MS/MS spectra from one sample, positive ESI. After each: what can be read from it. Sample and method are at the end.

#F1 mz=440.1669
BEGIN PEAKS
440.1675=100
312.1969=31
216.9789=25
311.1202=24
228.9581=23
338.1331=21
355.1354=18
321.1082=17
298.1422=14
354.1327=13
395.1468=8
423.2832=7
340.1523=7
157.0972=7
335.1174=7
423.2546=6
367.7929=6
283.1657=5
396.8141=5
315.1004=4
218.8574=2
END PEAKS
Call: Neutral losses: CH3NO to 395.1468. Main product ions: 321.1082 C18H18NaO4+, 312.1969 C20H26NO2+. Tentative composition C22H27NNaO7+. Elutes at 378 s.

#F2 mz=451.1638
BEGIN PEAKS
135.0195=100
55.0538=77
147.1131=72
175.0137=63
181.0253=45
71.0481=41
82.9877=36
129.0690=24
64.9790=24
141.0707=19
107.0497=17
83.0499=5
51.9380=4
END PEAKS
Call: Low-mass fragments fit 141.0707 C11H9+, 129.0690 C10H9+, 107.0497 C7H7O+, 55.0538 C4H7+. Elutes at 383 s.

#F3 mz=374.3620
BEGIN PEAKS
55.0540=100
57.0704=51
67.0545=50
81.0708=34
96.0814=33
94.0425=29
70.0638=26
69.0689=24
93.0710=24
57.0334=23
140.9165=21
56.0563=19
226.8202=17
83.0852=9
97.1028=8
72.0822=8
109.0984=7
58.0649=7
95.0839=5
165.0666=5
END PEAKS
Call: Assigned ions: 83.0852 C6H11+, 69.0689 C5H9+, 67.0545 C5H7+, 57.0704 C4H9+, 57.0334 C3H5O+, 55.0540 C4H7+. Tentative composition C22H48NO3+. Estimated probability 0.64. Elutes at 375 s.

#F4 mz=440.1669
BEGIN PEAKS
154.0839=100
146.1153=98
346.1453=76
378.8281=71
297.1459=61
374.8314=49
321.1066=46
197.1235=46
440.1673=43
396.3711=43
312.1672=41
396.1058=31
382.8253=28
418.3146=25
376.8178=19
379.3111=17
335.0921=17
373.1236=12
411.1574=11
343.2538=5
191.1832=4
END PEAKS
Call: Tentative composition C22H27NNaO7+. A better scan would help confirm this. Elutes at 383 s.

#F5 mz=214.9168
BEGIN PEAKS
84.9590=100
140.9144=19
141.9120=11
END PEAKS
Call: Likely inorganic or metal-containing ion. Estimated probability 0.65. Elutes at 384 s.

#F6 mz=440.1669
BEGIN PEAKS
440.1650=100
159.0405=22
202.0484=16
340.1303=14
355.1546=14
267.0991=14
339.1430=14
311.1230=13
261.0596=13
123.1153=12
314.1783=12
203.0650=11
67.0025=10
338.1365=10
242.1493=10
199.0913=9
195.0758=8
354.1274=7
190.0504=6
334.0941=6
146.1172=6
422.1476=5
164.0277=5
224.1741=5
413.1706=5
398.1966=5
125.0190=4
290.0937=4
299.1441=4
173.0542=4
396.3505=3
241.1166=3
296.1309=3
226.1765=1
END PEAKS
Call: Neutral losses: C5H7NO3 to 311.1230. Tentative composition C22H27NNaO7+. A better scan would help confirm this. Estimated probability 0.78. Elutes at 376 s.

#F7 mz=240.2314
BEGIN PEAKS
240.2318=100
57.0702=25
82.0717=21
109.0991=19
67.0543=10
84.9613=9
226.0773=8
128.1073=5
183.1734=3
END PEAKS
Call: Tentative composition C15H30NO+. Elutes at 376 s.

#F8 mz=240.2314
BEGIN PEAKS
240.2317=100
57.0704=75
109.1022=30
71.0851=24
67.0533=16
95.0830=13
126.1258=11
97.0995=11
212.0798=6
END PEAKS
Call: Tentative composition C15H30NO+. A better scan would help confirm this. Estimated probability 0.90. Elutes at 380 s.

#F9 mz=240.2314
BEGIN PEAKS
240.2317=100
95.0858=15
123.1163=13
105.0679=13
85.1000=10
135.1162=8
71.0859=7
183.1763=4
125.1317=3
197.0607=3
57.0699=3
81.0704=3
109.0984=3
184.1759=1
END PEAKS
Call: Tentative composition C15H30NO+. Estimated probability 0.85. Elutes at 377 s.

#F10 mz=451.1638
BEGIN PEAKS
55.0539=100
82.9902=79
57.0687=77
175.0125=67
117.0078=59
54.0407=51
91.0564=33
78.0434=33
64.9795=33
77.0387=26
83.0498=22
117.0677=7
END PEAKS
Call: Assigned ions: 82.9902 CH4ClO2+, 77.0387 C6H5+, 64.9795 CH2ClO+, 55.0539 C4H7+. Tentative composition C23H24ClN6O2+. Estimated probability 0.64. Elutes at 381 s.

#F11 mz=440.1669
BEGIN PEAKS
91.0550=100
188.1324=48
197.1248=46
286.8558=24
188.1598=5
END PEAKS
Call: Tentative composition C22H27NNaO7+. A better scan would help confirm this. Some main peaks are unassigned, so the spectrum may be mixed. Elutes at 379 s.

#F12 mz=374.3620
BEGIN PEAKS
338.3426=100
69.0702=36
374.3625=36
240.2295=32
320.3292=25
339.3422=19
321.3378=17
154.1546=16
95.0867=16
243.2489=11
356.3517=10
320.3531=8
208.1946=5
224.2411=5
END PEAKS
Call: Neutral losses: H2O to 356.3517, 2 H2O to 338.3426, 3 H2O to 320.3292. Tentative composition C22H48NO3+. Estimated probability 0.89. Elutes at 377 s.

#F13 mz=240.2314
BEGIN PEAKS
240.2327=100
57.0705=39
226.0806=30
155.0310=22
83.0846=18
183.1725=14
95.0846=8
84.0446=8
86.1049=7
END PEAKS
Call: Fragment formulas: 95.0846 C7H11+, 84.0446 C4H6NO+, 83.0846 C6H11+, 57.0705 C4H9+. Tentative composition C15H30NO+. Estimated probability 0.73. Elutes at 382 s.

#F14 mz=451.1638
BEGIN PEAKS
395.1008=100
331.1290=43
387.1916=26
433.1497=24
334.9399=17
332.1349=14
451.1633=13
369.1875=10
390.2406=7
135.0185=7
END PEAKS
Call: Neutral losses: C4H8 to 395.1008. Candidate ion formulas, none certain: C21H28N2O7P+ (score 0.23, explains 69%). Elutes at 382 s.

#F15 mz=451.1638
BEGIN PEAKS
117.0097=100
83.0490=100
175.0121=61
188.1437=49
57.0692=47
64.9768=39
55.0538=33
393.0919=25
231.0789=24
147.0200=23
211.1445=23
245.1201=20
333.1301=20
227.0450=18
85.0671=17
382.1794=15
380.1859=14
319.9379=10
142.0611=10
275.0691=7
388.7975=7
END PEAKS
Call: Main product ions: 188.1437 C13H18N+, 117.0097 C5H6ClO+, 83.0490 C5H7O+, 57.0692 C4H9+. Tentative composition C23H24ClN6O2+. Estimated probability 0.64. Elutes at 381 s.

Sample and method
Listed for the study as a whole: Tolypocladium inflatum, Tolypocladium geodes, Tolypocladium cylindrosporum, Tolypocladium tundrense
Instrument: 6545 Q-TOF LC/MS
Preparation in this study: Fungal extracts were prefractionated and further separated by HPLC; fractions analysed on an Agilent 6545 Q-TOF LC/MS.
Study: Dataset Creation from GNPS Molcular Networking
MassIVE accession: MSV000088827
